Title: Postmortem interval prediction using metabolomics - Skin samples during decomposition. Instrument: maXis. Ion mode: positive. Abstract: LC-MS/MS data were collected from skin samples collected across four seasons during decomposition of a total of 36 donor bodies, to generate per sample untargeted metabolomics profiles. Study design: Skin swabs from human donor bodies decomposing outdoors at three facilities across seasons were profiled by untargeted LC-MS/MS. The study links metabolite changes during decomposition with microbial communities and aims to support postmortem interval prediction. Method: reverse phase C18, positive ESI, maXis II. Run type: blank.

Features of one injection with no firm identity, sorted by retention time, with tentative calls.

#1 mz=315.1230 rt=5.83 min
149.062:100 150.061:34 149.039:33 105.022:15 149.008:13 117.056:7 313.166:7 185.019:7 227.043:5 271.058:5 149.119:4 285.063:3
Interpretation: Tentative composition C18H19O5+. This scan alone may not settle the call. Much of the strong signal is not assigned to this ion.

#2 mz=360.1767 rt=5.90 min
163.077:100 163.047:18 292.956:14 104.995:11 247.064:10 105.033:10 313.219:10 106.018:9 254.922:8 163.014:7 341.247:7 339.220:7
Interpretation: [M+NH4]+ of C20H22O5; a weak lead is Di(propylene glycol) dibenzoate, CC(COCC(C)OC(=O)c1ccccc1)OC(=O)c1ccccc1 or something close to it. This scan alone may not settle the call.
Chance of each structure for C20H22O5 [M+NH4]+: Di(propylene glycol) dibenzoate, CC(COCC(C)OC(=O)c1ccccc1)OC(=O)c1ccccc1 (0.26); 2-(2-benzoyloxypropoxy)propyl benzoate, CC(COC(=O)c1ccccc1)OCC(C)OC(=O)c1ccccc1 (0.09); 2-(1-benzoyloxypropan-2-yloxy)propyl benzoate, CC(COC(=O)c1ccccc1)OC(C)COC(=O)c1ccccc1 (0.08); 3-(3-benzoyloxypropoxy)propyl benzoate, O=C(OCCCOCCCOC(=O)c1ccccc1)c1ccccc1 (0.06); not listed (0.51)
Assigned peaks: m/z 163.077 C10H11O2+; m/z 105.033 C7H5O+

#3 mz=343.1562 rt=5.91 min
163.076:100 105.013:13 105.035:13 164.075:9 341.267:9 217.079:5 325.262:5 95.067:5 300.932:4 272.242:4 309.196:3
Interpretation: [M+H]+ of C20H22O5; best candidate, uncertain: Di(propylene glycol) dibenzoate, CC(COCC(C)OC(=O)c1ccccc1)OC(=O)c1ccccc1. This scan alone may not settle the call.
Chance of each structure for C20H22O5 [M+H]+: Di(propylene glycol) dibenzoate, CC(COCC(C)OC(=O)c1ccccc1)OC(=O)c1ccccc1 (0.58); 2-(2-benzoyloxypropoxy)propyl benzoate, CC(COC(=O)c1ccccc1)OCC(C)OC(=O)c1ccccc1 (0.09); not listed (0.33)
Assigned peaks: m/z 163.076 C10H11O2+; m/z 105.035 C7H5O+

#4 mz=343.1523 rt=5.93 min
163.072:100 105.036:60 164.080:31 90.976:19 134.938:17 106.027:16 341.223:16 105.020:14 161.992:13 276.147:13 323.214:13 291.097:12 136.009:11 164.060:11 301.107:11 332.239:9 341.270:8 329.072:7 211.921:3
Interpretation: Tentative composition C20H23O5+. Much of the strong signal is not assigned to this ion.

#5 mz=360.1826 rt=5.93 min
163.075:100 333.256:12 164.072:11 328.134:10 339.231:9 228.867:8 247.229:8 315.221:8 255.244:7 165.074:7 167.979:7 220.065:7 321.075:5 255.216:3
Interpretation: [M+NH4]+ of C20H22O5; a weak lead is Di(propylene glycol) dibenzoate, CC(COCC(C)OC(=O)c1ccccc1)OC(=O)c1ccccc1 or something close to it. This scan alone may not settle the call.
Chance of each structure for C20H22O5 [M+NH4]+: Di(propylene glycol) dibenzoate, CC(COCC(C)OC(=O)c1ccccc1)OC(=O)c1ccccc1 (0.26); 2-(2-benzoyloxypropoxy)propyl benzoate, CC(COC(=O)c1ccccc1)OCC(C)OC(=O)c1ccccc1 (0.09); 2-(1-benzoyloxypropan-2-yloxy)propyl benzoate, CC(COC(=O)c1ccccc1)OC(C)COC(=O)c1ccccc1 (0.08); 3-(3-benzoyloxypropoxy)propyl benzoate, O=C(OCCCOCCCOC(=O)c1ccccc1)c1ccccc1 (0.06); not listed (0.51)
Assigned peaks: m/z 164.072 C9H10NO2+; m/z 163.075 C10H11O2+

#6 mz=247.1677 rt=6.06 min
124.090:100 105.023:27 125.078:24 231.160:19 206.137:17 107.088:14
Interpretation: Tentative composition C16H23O2+. This scan alone may not settle the call.

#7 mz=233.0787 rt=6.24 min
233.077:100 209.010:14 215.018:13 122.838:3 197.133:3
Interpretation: The ion is C11H14NaO4+. This ion alone may not settle the call.

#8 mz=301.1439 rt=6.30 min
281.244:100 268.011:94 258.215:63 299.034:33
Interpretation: The ion is C16H22NaO4+. This ion alone may not settle the call.

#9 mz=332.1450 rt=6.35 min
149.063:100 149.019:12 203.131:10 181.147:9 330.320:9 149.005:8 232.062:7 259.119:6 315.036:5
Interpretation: Tentative composition C18H22NO5+. This scan alone may not settle the call. Much of the strong signal is not assigned to this ion.

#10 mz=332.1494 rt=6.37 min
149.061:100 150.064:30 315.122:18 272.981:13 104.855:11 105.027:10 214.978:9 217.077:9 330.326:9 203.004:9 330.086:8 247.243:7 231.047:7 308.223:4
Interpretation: The ion is C18H22NO5+. This scan alone may not settle the call.
Assigned peaks: m/z 315.122 C18H19O5+ (NH3 lost); m/z 149.061 C9H9O2+

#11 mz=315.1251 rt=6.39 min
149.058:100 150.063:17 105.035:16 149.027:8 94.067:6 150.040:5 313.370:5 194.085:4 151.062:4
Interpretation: [M+H]+ of C18H18O5, probably Diethylene glycol dibenzoate, O=C(OCCOCCOC(=O)c1ccccc1)c1ccccc1.
Chance of each structure for C18H18O5 [M+H]+: Diethylene glycol dibenzoate, O=C(OCCOCCOC(=O)c1ccccc1)c1ccccc1 (0.87); not listed (0.13)
Assigned peaks: m/z 149.058 C9H9O2+ (*CCOC(=O)c1ccccc1); m/z 105.035 C7H5O+ benzoyl

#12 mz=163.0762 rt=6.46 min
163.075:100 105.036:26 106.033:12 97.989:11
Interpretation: The ion is C10H11O2+. This scan alone may not settle the call.

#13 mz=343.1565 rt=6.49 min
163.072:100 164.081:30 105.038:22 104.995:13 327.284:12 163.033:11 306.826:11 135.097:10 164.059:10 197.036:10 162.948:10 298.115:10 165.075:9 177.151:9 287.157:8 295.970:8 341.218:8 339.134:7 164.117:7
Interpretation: Tentative composition C20H23O5+. This scan alone may not settle the call. Much of the strong signal is not assigned to this ion.

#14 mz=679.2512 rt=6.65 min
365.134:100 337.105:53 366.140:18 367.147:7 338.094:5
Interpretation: Formula candidates: C33H44O13P+ 0.11. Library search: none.

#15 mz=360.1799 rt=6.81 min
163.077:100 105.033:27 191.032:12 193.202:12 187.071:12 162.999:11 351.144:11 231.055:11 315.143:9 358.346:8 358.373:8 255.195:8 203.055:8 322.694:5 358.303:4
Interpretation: [M+NH4]+ of C20H22O5; best candidate, uncertain: Di(propylene glycol) dibenzoate, CC(COCC(C)OC(=O)c1ccccc1)OC(=O)c1ccccc1. Likely class: Benzene and substituted derivatives. This scan alone may not settle the call.
Chance of each structure for C20H22O5 [M+NH4]+: Di(propylene glycol) dibenzoate, CC(COCC(C)OC(=O)c1ccccc1)OC(=O)c1ccccc1 (0.56); 2-(2-benzoyloxypropoxy)propyl benzoate, CC(COC(=O)c1ccccc1)OCC(C)OC(=O)c1ccccc1 (0.10); 2-(1-benzoyloxypropan-2-yloxy)propyl benzoate, CC(COC(=O)c1ccccc1)OC(C)COC(=O)c1ccccc1 (0.05); 3-(3-benzoyloxypropoxy)propyl benzoate, O=C(OCCCOCCCOC(=O)c1ccccc1)c1ccccc1 (0.04); not listed (0.25)
Assigned peaks: m/z 163.077 C10H11O2+; m/z 105.033 C7H5O+
